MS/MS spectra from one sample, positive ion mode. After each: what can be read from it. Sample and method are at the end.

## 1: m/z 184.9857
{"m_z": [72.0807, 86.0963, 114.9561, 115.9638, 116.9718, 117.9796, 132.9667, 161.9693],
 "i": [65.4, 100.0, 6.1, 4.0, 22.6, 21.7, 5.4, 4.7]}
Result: Reads as inorganic or metal-containing ion. (p = 0.80). Retention 3.7 min.

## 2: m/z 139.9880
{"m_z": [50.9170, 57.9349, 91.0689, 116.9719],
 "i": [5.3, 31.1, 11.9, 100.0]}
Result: Reads as inorganic or metal-containing ion. (p = 0.65). Retention 3.8 min.

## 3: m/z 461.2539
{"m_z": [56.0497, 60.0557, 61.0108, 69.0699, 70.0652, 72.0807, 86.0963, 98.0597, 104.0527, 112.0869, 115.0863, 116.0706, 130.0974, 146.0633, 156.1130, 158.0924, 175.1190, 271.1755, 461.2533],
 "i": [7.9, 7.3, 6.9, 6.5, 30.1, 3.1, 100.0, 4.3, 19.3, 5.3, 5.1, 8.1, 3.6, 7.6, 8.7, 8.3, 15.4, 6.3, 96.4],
 "assignment": ["C3H6N+", "", "C2H5S+", "C5H9+", "C4H8N+", "", "C5H12N+", "C5H8NO+", "C4H10NS+", "C5H10N3+", "C5H11N2O+", "C5H10NO2+", "", "C6H12NOS+", "C7H14N3O+", "C6H12N3O2+", "C6H15N4O2+", "C12H23N4O3+", "C19H37N6O5S+ (precursor)"]}
Result: Ion C19H37N6O5S+, likely [M+H]+ of C19H36N6O5S; structure open. Likely class: Polypeptides. (p = 0.85). Retention 3.8 min.

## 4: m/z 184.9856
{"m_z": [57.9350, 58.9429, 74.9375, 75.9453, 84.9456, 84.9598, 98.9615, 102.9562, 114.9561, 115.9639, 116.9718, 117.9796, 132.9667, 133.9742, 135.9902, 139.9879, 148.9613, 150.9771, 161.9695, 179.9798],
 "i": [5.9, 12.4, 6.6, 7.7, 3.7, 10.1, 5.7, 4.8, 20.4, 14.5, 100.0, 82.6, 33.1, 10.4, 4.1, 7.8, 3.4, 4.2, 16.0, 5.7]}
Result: Reads as inorganic or metal-containing ion. (p = 0.80). Retention 3.9 min.

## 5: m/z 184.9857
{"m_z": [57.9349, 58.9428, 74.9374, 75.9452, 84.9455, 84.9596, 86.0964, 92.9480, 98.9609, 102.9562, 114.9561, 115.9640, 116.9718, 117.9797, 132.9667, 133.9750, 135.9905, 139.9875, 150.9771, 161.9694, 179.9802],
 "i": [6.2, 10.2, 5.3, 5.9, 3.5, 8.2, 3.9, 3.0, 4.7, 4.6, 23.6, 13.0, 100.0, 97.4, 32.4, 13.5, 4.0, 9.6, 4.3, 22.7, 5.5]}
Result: Reads as inorganic or metal-containing ion. (p = 0.80). Retention 4.0 min.

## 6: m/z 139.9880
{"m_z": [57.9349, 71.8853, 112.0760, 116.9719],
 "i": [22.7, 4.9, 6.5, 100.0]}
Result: Reads as inorganic or metal-containing ion. A better scan would help confirm this. (p = 0.78). Retention 4.0 min.

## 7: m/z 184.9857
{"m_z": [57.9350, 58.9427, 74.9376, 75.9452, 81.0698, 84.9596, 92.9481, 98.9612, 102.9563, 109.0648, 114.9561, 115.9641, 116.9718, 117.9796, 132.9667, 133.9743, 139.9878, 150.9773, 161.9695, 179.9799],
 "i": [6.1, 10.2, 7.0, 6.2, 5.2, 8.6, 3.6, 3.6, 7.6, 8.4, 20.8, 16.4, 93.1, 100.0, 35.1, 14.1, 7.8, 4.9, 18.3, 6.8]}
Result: Reads as inorganic or metal-containing ion. (p = 0.80). Retention 4.1 min.

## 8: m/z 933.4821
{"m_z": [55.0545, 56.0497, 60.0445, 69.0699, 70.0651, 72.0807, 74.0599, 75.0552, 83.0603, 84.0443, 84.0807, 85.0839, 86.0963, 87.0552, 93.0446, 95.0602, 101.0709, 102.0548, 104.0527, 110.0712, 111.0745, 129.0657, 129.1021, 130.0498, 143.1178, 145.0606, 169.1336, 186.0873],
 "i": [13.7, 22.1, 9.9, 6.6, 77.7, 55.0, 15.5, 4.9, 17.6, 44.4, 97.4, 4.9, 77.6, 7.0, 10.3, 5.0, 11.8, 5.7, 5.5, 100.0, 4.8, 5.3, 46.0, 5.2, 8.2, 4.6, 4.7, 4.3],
 "assignment": ["C4H7+", "C3H6N+", "C2H6NO+", "C5H9+", "C4H8N+", "C4H10N+", "C3H8NO+", "C2H7N2O+", "C4H7N2+", "C4H6NO+", "C5H10N+", "", "C5H12N+", "C3H7N2O+", "C5H5N2+", "C5H7N2+", "C4H9N2O+", "C4H8NO2+", "", "C5H8N3+", "", "C5H9N2O2+", "C6H13N2O+", "C5H8NO3+", "C7H15N2O+", "C5H9N2O3+", "C9H17N2O+", "C7H12N3O3+"]}
Result: Ion formula probably C46H65N10O11+. This ion alone may not settle the call. (p = 0.53). Retention 4.1 min.

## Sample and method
Organism: Mus musculus
MS platform: Q Exactive
Study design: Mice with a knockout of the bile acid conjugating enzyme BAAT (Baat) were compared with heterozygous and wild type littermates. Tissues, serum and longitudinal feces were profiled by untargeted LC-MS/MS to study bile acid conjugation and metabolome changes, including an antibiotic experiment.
Sample metadata: material: liver; extract: 70% methanol; genotype: wild type
Dataset: BAAT knockout mouse metabolome
Repository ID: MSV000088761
